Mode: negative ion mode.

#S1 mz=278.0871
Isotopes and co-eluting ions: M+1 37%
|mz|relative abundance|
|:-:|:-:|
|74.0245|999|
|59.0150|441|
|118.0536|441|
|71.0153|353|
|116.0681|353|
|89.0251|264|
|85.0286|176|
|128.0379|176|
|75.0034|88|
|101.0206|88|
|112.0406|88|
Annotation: By mass alone: 112.0406 C5H6NO2-, 74.0245 C2H4NO2-, 59.0150 C2H3O2-. Often a marker: 74.0245 (glycinate); isomers are possible. It comes off at 5.8 min.

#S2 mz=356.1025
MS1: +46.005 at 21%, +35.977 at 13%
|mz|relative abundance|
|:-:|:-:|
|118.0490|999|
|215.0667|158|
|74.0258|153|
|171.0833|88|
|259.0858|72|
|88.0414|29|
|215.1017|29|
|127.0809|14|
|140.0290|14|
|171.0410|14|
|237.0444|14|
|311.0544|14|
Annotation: By mass alone: 74.0258 C2H4NO2-. Often a marker: 74.0258 (glycinate); isomers are possible. It comes off at 5.8 min.

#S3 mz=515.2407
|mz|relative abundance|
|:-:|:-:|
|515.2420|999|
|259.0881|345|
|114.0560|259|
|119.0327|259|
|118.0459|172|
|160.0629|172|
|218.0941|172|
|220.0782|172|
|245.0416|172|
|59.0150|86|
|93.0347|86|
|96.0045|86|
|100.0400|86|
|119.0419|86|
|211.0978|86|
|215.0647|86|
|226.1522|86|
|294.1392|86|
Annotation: By mass alone: 114.0560 C5H8NO2-, 100.0400 C4H6NO2-, 59.0150 C2H3O2-. The spectrum may be mixed. It comes off at 5.8 min.

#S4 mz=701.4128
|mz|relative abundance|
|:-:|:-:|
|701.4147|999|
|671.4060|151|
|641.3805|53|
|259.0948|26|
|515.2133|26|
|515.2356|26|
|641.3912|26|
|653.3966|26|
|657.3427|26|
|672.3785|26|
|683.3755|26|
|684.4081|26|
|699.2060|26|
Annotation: Tentative formulas, best first: C41H54FN4O5-, score 0.26. Neutral losses: C2H4O2 to 641.3912. It comes off at 5.8 min.

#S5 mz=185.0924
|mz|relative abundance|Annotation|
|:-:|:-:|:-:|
|74.0246|999|C2H4NO2- loss of C6H9NO|
|71.0153|747||
|88.0375|268||
|41.9972|201|CNO- loss of C7H13NO2|
|114.0200|201|C4H4NO3- loss of C4H9N|
|72.0111|134||
|115.0019|134||
|44.0459|67||
|60.0112|67||
|113.0722|67|C5H9N2O- loss of C3H4O2|
Annotation: Ion formula probably C8H13N2O3-. It comes off at 5.8 min.

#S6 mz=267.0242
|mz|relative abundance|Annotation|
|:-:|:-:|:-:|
|78.9581|999|O3P- loss of C6H13NaO5|
|87.0082|749|C3H3O3- loss of C3H10NaO5P|
|166.0266|500||
|59.0107|250||
|71.0130|250|C3H3O2- loss of C3H10NaO6P|
|73.0270|250||
|74.0173|250||
|119.0512|250||
|163.0419|250||
|171.0025|250||
Annotation: [M+Na-2H]- of C6H15O8P; best candidate, uncertain: glycero-3-phospho-(1'-glycerol), O=P(O)(OCC(O)CO)OCC(O)CO. Another ion of the same compound would help confirm this. The spectrum may be mixed. It comes off at 5.8 min.

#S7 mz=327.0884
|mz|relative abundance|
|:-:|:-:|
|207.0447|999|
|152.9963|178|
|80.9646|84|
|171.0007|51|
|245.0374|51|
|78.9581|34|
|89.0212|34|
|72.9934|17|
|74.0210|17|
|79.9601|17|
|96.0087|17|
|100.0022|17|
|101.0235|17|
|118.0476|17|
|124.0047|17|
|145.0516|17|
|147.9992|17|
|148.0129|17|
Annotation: Unknown. It comes off at 5.8 min.

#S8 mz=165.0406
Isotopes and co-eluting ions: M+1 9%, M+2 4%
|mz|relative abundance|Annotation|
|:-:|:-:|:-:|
|75.0095|999|C2H3O3- loss of C3H6O3|
|59.0140|429|C2H3O2- acetate or sugar cross-ring ion|
|47.0150|116|CH3O2- loss of C4H6O4|
|71.0153|116||
|45.0031|87||
|56.9979|87|C2HO2- loss of C3H8O4|
|41.0024|58|C2HO- loss of C3H8O5|
|57.0329|58||
|72.9934|58|C2HO3- loss of C3H8O3|
|77.0408|58||
|85.0313|58||
|87.0096|58|C3H3O3- loss of C2H6O3|
|43.0150|29||
|55.0209|29||
|67.0188|29||
|74.0222|29||
|99.0070|29||
|121.0263|29||
Annotation: Likely Xylonic acid, O=C(O)C(O)C(O)C(O)CO (C5H10O6, [M-H]-). Likely class: Organooxygen compounds. It comes off at 5.9 min.
Possible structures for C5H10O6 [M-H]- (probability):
  Xylonic acid, O=C(O)C(O)C(O)C(O)CO: 0.72
  other: 0.28

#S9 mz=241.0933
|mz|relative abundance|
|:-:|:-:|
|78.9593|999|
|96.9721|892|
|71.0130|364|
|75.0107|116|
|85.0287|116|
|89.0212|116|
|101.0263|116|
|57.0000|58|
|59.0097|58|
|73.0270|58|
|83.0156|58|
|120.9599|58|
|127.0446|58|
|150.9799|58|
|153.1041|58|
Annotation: By mass alone: 71.0130 C3H3O2-. The spectrum may be mixed. It comes off at 5.9 min.

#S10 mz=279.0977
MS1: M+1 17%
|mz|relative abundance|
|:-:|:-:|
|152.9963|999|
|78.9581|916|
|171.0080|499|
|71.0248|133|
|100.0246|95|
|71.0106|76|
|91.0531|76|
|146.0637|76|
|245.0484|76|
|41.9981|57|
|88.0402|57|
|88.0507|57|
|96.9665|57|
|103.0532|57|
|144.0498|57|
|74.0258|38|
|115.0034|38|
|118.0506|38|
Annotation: Composition C13H15N2O5-; not identified further. A better scan would help confirm this. Much of the strong signal is not assigned to this ion. It comes off at 5.9 min.

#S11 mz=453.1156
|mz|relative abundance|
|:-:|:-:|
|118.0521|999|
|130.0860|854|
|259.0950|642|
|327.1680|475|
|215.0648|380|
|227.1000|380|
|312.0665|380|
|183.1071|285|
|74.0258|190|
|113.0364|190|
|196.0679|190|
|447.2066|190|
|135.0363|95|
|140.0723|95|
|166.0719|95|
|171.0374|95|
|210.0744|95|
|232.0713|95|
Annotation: By mass alone: 140.0723 C7H10NO2-, 74.0258 C2H4NO2-. Often a marker: 74.0258 (glycinate); isomers are possible. It comes off at 5.9 min.

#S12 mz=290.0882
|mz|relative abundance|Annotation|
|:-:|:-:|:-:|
|128.0346|999|C5H6NO3- loss of C6H10O5|
|87.0081|921|C3H3O3-|
|81.0354|209|C5H5O-|
|126.0581|204||
|55.0209|203||
|154.0529|186||
|58.0304|166|C2H4NO-|
|112.0420|166||
|83.0117|138||
|71.0141|137|C3H3O2-|
|108.0432|111||
|109.0284|111|C6H5O2- loss of C5H11NO6|
|138.0622|111||
|59.0118|89||
|82.0301|89|C4H4NO-|
|84.0442|89|C4H6NO-|
|101.0234|89|C4H5O3- loss of C7H11NO5|
|150.0540|89||
Annotation: C11H16NO8-; most likely C11H17NO8 as [M-H]-. No structure assigned. It comes off at 5.9 min.

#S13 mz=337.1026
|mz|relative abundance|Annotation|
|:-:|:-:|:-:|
|162.0564|999|C9H8NO2- loss of C6H9NO5|
|88.0401|522|C3H6NO2-|
|115.0018|522||
|71.0129|418|C3H3O2-|
|164.0732|418||
|221.0945|418|C11H13N2O3- loss of C4H4O4|
|42.0017|313||
|115.0470|313||
|115.0560|313|C9H7-|
|119.0526|313||
|180.0641|313||
|196.0559|313||
|58.0282|209||
|132.0371|209||
|164.0606|209||
|222.0880|209||
|59.0139|104|C2H3O2-|
|74.0209|104||
Annotation: Ion formula probably C15H17N2O7-. A better scan would help confirm this. It comes off at 5.9 min.
Possible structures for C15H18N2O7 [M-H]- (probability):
  CC(=O)NC(Cc1ccc(O)cc1)C(=O)NC(CC(=O)O)C(=O)O (in silico): 0.06
  CC(NC(=O)OCc1ccccc1)C(=O)NC(CC(=O)O)C(=O)O: 0.06
  other: 0.88

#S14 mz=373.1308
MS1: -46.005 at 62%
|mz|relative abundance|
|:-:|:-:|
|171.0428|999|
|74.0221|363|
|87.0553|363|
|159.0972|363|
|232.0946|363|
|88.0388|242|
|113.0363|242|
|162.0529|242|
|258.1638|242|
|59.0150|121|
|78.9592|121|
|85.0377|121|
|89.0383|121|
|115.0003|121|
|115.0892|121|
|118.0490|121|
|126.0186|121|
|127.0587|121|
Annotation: By mass alone: 87.0553 C3H7N2O-, 59.0150 C2H3O2-. It comes off at 5.9 min.

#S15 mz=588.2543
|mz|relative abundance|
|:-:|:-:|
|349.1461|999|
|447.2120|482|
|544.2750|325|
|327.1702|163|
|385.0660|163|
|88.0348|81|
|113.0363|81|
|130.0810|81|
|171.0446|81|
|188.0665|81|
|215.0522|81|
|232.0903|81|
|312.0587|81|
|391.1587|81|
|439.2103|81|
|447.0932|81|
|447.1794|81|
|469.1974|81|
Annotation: Tentative formulas, best first: C22H43N3O13P-, score 0.12. It comes off at 5.9 min.

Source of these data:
Species: Homo sapiens
Mass spectrometer: ABI Sciex 6600 TripleTOF
Study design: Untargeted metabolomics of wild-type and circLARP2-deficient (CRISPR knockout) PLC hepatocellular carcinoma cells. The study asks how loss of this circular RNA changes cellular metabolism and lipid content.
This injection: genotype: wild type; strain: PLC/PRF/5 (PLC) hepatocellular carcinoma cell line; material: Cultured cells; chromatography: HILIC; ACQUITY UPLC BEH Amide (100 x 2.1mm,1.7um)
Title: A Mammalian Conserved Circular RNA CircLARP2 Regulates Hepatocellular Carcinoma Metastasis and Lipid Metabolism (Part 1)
